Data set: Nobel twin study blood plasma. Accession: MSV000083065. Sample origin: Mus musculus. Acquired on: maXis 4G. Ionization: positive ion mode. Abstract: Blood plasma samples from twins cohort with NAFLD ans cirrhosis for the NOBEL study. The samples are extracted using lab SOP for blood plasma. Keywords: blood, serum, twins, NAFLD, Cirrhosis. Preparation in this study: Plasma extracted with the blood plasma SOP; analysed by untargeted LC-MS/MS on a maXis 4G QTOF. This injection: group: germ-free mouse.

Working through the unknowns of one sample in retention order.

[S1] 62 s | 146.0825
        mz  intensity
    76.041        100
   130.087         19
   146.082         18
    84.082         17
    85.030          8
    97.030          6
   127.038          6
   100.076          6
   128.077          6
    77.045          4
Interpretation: C6H12NO3+; most likely C6H11NO3 as [M+H]+. No structure assigned.
Peak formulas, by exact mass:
  m/z 76.041 C2H6NO2+ (loss of C4H6O)
  m/z 84.082 C5H10N+ (loss of CH2O3)
  m/z 85.030 C4H5O2+ (loss of C2H7NO)
  m/z 97.030 C5H5O2+ (loss of CH7NO)
  m/z 100.076 C5H10NO+ (loss of CH2O2)
  m/z 146.082 C6H12NO3+ (precursor)
Ranked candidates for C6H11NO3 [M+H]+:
  0.21 N-Isobutyrylglycine, CC(C)C(=O)NCC(=O)O
  0.05 N-butyrylglycine, CCCC(=O)NCC(=O)O
  0.74 something else

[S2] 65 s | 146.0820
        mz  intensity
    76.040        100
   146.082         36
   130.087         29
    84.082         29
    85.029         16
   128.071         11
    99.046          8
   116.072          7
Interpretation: C6H12NO3+; most likely C6H11NO3 as [M+H]+. No structure assigned.
Peak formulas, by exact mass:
  m/z 76.040 C2H6NO2+ (loss of C4H6O)
  m/z 84.082 C5H10N+ (loss of CH2O3)
  m/z 85.029 C4H5O2+ (loss of C2H7NO)
  m/z 116.072 C5H10NO2+ (loss of CH2O)
  m/z 128.071 C6H10NO2+ (loss of H2O)
  m/z 146.082 C6H12NO3+ (precursor)
Ranked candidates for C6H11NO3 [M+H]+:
  0.21 N-Isobutyrylglycine, CC(C)C(=O)NCC(=O)O
  0.05 N-butyrylglycine, CCCC(=O)NCC(=O)O
  0.74 something else

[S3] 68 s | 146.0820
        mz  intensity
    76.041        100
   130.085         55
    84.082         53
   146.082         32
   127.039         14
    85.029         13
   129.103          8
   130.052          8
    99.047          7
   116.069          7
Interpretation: Tentative composition C6H12NO3+. This scan alone may not settle the call.

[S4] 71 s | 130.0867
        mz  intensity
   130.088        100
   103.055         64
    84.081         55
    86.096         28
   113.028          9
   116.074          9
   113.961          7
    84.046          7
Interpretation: C6H12NO2+; most likely C6H11NO2 as [M+H]+. No structure assigned.
Peak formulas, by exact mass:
  m/z 84.046 C4H6NO+ (loss of C2H6O)
  m/z 84.081 C5H10N+ (loss of CH2O2)
  m/z 86.096 C5H12N+ (loss of CO2)
  m/z 130.088 C6H12NO2+ (precursor)
Ranked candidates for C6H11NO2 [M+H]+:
  0.24 cycloleucine, NC1(C(=O)O)CCCC1
  0.76 something else

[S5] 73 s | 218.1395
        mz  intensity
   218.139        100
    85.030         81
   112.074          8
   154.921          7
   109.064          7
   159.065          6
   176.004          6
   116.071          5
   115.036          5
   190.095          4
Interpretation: Tentative composition C10H20NO4+.
Peak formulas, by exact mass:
  m/z 85.030 C4H5O2+
  m/z 116.071 C5H10NO2+
  m/z 159.065 C7H11O4+ (loss of C3H9N)
  m/z 218.139 C10H20NO4+ (precursor)

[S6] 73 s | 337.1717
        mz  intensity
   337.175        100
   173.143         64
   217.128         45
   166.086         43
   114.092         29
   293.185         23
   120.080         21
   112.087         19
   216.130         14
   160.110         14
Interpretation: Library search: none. No formula scored well. Low-mass fragments fit 114.092 C6H12NO+, 112.087 C5H10N3+.

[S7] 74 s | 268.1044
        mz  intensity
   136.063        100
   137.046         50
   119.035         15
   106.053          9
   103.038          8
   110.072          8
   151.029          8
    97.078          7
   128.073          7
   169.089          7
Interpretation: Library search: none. No formula scored well. Precursor loses C5H8O4 to 136.063.

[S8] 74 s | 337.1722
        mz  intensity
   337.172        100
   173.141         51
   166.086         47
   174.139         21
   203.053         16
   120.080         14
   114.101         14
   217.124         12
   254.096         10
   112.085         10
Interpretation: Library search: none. No formula scored well. Low-mass fragments fit 173.141 C7H17N4O+.
